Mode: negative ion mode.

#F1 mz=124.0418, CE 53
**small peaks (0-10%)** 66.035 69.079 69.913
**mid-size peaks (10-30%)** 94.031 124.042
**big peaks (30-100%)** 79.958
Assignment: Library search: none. No formula scored well. Mass differences fit CH2O to 94.031. By mass alone: 66.035 C4H4N-. RT 10.8 min.

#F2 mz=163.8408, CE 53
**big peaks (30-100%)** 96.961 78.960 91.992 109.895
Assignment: Likely inorganic or metal-containing ion. The spectrum may be mixed. RT 17.6 min.

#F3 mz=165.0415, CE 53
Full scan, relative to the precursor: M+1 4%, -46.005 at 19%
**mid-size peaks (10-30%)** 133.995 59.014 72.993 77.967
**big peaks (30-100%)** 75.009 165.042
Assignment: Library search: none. No formula scored well. By mass alone: 75.009 C2H3O3-, 72.993 C2HO3-, 59.014 C2H3O2-. RT 12.6 min.

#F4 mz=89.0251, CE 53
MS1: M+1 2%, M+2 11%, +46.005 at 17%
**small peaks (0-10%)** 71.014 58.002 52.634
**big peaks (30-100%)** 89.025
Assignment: Ion C3H5O3-, likely [M-H]- of C3H6O3; structure open. RT 16.9 min.
Peak assignments: m/z 71.014 C3H3O2- (loss of H2O); m/z 89.025 precursor
Chance of each structure for C3H6O3 [M-H]-: Dihydroxyacetone, O=C(CO)CO: 0.07; Glyceraldehyde, O=CC(O)CO: 0.04; other: 0.89

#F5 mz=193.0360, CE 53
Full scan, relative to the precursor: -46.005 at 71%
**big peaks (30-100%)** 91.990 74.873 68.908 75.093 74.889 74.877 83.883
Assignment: Likely inorganic or metal-containing ion. RT 14.6 min.

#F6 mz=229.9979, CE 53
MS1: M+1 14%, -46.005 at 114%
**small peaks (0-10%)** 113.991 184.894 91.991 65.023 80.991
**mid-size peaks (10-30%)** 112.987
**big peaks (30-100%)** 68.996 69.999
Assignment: Ion formula probably C4H3F6O4-. What was isolated is the M+1 isotope of that ion. RT 19.1 min.

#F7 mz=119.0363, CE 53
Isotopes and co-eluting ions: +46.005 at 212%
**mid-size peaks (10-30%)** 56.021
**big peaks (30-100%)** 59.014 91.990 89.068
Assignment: Ion formula probably C5H3N4-. Much of the strong signal is not assigned to this ion. RT 12.8 min.

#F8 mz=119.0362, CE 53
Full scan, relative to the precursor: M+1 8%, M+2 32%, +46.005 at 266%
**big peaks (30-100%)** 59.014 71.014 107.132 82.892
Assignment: Ion formula probably C5H3N4-. Much of the strong signal is not assigned to this ion. RT 12.2 min.

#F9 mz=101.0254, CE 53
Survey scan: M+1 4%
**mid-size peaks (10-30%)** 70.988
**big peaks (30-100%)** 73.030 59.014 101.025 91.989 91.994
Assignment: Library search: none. No formula scored well. Mass differences fit CO to 73.030, C2H2O to 59.014. By mass alone: 73.030 C3H5O2-, 59.014 C2H3O2-. RT 11.0 min.

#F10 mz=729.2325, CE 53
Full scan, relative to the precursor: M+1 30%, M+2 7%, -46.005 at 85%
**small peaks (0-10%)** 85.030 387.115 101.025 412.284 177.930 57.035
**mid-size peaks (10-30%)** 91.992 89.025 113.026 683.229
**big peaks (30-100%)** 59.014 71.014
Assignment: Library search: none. No formula scored well. Mass differences fit CH2O2 to 683.229. By mass alone: 85.030 C4H5O2-, 71.014 C3H3O2-, 59.014 C2H3O2-. RT 11.1 min.

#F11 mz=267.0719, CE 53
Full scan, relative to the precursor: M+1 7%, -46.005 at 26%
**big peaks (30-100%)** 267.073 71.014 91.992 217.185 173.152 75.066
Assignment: Ion formula probably C9H15O9-. RT 11.4 min.

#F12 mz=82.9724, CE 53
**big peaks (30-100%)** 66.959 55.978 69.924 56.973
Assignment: Likely inorganic or metal-containing ion. RT 12.3 min.

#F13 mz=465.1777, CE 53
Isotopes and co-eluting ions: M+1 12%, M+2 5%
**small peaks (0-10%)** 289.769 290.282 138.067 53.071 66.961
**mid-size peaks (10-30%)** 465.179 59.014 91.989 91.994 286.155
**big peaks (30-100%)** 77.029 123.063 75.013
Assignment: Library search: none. No formula scored well. By mass alone: 138.067 C6H8N3O-, 59.014 C2H3O2-. RT 11.2 min.

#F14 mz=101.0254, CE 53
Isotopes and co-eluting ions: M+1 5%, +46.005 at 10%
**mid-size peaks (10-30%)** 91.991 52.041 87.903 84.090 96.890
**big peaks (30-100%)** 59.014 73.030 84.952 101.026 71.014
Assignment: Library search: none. No formula scored well. Mass differences fit CO to 73.030, CH2O to 71.014, C2H2O to 59.014. By mass alone: 73.030 C3H5O2-, 71.014 C3H3O2-, 59.014 C2H3O2-. RT 11.4 min.

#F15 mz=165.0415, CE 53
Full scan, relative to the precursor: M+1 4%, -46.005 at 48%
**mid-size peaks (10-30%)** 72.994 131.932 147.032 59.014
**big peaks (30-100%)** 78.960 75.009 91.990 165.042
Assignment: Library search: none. No formula scored well. Mass differences fit H2O to 147.032. By mass alone: 75.009 C2H3O3-, 72.994 C2HO3-, 59.014 C2H3O2-. RT 13.8 min.

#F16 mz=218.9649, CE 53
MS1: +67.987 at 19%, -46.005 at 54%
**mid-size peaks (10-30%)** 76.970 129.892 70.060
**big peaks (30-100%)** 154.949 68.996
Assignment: Likely inorganic or metal-containing ion. RT 17.1 min.

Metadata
Organism or sample type: Mus musculus
Mass spectrometer: Thermo Q Exactive Orbitrap
Time: 4 h after injection
Material: duodenum intestinal content
Treatment: vehicle (saline)
This injection: chromatography: HILIC; Merck SeQuant ZIC-HILIC (150 x 2.1 mm, 5 µm); treatment group: Vehicle; sample source: Intestinal content
Dataset: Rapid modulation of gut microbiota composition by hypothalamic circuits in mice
